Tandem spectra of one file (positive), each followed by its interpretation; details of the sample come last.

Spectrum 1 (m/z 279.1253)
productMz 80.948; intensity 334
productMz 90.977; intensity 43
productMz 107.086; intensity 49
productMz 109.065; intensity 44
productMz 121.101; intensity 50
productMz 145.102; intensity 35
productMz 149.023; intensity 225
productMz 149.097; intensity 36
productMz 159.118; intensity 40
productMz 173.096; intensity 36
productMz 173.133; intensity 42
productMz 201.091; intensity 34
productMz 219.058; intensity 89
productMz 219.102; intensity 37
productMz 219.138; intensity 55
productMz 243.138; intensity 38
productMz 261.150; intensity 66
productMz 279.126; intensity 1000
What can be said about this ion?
By mass alone: 173.133 C13H17+, 149.097 C10H13O+, 145.102 C11H13+, 121.101 C9H13+, 109.065 C7H9O+, 107.086 C8H11+. Elutes at 504 s.

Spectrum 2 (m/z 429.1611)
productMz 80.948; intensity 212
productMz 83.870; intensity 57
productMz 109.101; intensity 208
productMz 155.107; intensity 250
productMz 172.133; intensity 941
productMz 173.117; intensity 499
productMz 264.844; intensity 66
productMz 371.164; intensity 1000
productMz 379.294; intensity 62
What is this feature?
By mass alone: 172.133 C9H18NO2+, 155.107 C9H15O2+, 109.101 C8H13+. Elutes at 545 s.

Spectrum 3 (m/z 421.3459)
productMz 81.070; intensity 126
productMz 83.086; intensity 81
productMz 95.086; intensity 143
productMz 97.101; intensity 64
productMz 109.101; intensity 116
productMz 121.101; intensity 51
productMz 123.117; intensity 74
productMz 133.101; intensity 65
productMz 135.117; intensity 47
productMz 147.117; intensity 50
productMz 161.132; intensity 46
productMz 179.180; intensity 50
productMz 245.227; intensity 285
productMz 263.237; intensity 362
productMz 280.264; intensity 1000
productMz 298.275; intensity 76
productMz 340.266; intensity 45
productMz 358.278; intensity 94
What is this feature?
By mass alone: 133.101 C10H13+, 123.117 C9H15+, 121.101 C9H13+, 109.101 C8H13+, 97.101 C7H13+, 95.086 C7H11+, 83.086 C6H11+, 81.070 C6H9+. Elutes at 595 s.

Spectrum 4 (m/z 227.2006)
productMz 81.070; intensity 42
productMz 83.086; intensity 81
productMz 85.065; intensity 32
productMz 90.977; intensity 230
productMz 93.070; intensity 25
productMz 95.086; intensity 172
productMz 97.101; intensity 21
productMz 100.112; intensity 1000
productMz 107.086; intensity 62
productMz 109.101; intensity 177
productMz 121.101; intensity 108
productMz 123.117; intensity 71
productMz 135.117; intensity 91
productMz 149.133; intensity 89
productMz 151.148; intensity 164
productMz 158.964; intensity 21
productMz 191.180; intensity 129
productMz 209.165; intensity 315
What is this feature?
C14H27O2+; most likely C14H26O2 as [M+H]+. No structure assigned. Some main peaks are unassigned, so the spectrum may be mixed. Elutes at 588 s.

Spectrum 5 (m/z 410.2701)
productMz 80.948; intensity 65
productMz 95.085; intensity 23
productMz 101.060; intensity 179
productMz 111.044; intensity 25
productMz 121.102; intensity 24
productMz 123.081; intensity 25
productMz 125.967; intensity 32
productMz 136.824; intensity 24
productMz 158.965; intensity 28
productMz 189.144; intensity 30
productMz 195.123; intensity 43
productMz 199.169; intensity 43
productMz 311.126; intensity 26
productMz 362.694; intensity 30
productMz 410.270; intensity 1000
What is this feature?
By mass alone: 123.081 C8H11O+, 121.102 C9H13+, 111.044 C6H7O2+, 101.060 C5H9O2+. Elutes at 611 s.

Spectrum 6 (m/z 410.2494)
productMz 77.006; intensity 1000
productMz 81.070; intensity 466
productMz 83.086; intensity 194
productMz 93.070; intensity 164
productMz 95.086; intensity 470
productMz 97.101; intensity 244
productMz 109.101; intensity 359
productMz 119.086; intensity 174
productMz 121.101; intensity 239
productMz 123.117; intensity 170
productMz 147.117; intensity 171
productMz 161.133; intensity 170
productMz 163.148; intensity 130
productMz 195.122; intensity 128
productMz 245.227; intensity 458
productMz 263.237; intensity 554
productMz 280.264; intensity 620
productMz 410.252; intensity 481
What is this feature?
By mass alone: 163.148 C12H19+, 161.133 C12H17+, 147.117 C11H15+, 123.117 C9H15+, 121.101 C9H13+, 119.086 C9H11+, 109.101 C8H13+, 97.101 C7H13+, 95.086 C7H11+, 93.070 C7H9+, 83.086 C6H11+, 81.070 C6H9+. Elutes at 593 s.

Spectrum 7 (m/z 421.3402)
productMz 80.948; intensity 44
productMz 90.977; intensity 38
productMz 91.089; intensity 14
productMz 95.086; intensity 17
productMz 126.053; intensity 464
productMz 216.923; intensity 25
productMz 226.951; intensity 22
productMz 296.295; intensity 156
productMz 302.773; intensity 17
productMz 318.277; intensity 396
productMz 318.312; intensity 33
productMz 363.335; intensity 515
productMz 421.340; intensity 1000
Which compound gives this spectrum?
Likely pendecamaine, CCCCCCCCCCCCCCCC(=O)NCCC[N+](C)(C)CC(=O)[O-] or a close isomer (C23H46N2O3, [M+Na]+). Confidence 0.77. Elutes at 610 s.
Candidates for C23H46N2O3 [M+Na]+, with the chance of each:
  pendecamaine, CCCCCCCCCCCCCCCC(=O)NCCC[N+](C)(C)CC(=O)[O-]: 0.77
  something else: 0.23
Peak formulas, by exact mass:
  126.053 C4H9NNaO2+
  296.295 C19H38NO+
  318.277 C19H37NNaO+
  318.312 C20H41NNa+
  363.335 C21H44N2NaO+
  421.340 C23H46N2NaO3+ (precursor)

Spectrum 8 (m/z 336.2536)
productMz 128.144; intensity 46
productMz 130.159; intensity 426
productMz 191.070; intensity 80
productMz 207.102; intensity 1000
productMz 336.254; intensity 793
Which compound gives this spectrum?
Tentative composition C20H34NO3+. Confidence 0.85. Elutes at 508 s.
Peak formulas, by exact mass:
  128.144 C8H18N+
  130.159 C8H20N+
  207.102 C12H15O3+
  336.254 C20H34NO3+ (precursor)

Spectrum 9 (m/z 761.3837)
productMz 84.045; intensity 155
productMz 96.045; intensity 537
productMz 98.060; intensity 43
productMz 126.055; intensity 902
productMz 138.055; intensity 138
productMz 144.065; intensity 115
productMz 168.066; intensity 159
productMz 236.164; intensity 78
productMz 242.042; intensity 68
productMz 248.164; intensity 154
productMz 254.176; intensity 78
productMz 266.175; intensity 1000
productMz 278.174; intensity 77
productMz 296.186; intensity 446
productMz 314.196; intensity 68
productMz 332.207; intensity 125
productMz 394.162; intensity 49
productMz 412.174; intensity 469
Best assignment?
By mass alone: 168.066 C8H10NO3+, 144.065 C6H10NO3+, 138.055 C7H8NO2+, 126.055 C6H8NO2+, 96.045 C5H6NO+, 84.045 C4H6NO+. Possible markers: 84.045 (glutamate or glutamine fragment). Elutes at 521 s.

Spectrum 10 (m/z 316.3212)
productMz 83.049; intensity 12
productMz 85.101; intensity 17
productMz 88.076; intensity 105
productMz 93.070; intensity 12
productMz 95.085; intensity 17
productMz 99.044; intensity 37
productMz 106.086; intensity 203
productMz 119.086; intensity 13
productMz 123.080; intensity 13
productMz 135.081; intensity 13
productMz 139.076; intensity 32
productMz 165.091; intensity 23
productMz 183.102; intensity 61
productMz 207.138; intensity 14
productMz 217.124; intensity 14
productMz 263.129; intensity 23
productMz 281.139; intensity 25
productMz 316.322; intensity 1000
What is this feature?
Tentative composition C19H42NO2+. This scan alone may not settle the call. Confidence 0.83. Elutes at 581 s.
Candidates, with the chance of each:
  2-[2-hydroxyethyl(pentadecyl)amino]ethanol, CCCCCCCCCCCCCCCN(CCO)CCO as [M+H]+: 0.09
  FA 19:0, CCCCCCCCCCCCCCCCCCC(=O)O as [M+NH4]+: 0.07
  something else: 0.84
Peak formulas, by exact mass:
  83.049 C5H7O+
  85.101 C6H13+
  88.076 C4H10NO+
  93.070 C7H9+
  95.085 C7H11+
  106.086 C4H12NO2+
  316.322 C19H42NO2+ (precursor)

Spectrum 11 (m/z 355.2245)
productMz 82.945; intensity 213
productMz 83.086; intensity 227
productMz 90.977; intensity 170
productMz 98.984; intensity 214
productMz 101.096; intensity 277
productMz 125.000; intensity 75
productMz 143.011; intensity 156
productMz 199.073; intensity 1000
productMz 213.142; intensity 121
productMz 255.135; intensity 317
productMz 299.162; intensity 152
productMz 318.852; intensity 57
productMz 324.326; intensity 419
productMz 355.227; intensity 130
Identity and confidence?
Tentative composition C23H31O3+. Some main peaks are unassigned, so the spectrum may be mixed. Elutes at 627 s.

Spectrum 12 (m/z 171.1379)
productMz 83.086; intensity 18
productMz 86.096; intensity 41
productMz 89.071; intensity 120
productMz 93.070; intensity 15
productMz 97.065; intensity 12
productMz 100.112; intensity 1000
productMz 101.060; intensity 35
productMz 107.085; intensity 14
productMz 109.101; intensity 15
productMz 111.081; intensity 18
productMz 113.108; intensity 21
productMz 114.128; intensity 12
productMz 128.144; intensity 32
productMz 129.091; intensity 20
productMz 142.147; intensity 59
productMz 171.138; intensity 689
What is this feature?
C10H19O2+; most likely C10H18O2 as [M+H]+. No structure assigned. Some main peaks are unassigned, so the spectrum may be mixed. Elutes at 603 s.

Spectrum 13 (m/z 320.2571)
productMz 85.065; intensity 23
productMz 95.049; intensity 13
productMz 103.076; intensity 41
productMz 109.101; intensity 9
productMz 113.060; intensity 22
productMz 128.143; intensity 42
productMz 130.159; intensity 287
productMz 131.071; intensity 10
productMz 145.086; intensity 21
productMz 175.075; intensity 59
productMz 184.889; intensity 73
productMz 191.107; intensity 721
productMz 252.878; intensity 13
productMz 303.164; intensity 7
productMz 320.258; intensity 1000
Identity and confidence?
Tentative composition C20H34NO2+. Confidence 0.71. Elutes at 613 s.
Peak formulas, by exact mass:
  103.076 C5H11O2+
  128.143 C8H18N+
  130.159 C8H20N+
  175.075 C11H11O2+
  191.107 C12H15O2+
  320.258 C20H34NO2+ (precursor)

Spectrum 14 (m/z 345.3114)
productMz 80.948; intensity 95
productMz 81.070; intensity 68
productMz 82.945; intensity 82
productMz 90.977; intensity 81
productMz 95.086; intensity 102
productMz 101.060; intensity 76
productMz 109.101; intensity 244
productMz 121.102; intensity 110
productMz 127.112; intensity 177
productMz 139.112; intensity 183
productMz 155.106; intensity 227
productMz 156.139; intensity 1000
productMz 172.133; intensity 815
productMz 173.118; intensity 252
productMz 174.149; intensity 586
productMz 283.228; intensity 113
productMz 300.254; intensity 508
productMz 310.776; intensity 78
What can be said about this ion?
Tentative composition C19H41N2O3+. Confidence 0.56. Elutes at 606 s.
Peak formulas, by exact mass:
  81.070 C6H9+
  95.086 C7H11+
  101.060 C5H9O2+
  109.101 C8H13+
  121.102 C9H13+
  127.112 C8H15O+
  139.112 C9H15O+
  155.106 C9H15O2+
  156.139 C9H18NO+
  172.133 C9H18NO2+
  173.118 C9H17O3+
  174.149 C9H20NO2+
  300.254 C17H34NO3+

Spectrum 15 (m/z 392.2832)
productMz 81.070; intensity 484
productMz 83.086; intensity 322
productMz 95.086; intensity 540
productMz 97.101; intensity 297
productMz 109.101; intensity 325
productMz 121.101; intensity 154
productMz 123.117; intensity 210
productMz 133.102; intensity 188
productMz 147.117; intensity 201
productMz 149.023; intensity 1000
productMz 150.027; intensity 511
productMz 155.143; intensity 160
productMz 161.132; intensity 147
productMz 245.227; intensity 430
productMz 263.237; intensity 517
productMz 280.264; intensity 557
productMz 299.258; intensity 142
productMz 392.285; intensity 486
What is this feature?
Formula candidates: C20H42NO4S+ (score 0.76, explains 90%). If C20H42NO4S+: assigned ions: 299.258 C18H35O3+, 280.264 C18H34NO+, 263.237 C18H31O+, 245.227 C18H29+, 161.132 C12H17+, 155.143 C10H19O+, 147.117 C11H15+, 133.102 C10H13+, 123.117 C9H15+, 121.101 C9H13+, 109.101 C8H13+, 97.101 C7H13+, 95.086 C7H11+, 83.086 C6H11+, 81.070 C6H9+. Elutes at 507 s.

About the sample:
Source given for the study: environmental samples
Instrument: Q Exactive
Study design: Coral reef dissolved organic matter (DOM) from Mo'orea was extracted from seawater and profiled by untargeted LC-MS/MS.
Material: seawater DOM (PPL extract)
Method: Q Exactive LC-MS/MS, PPL extract
Setting: coral reef, Mo'orea
Project: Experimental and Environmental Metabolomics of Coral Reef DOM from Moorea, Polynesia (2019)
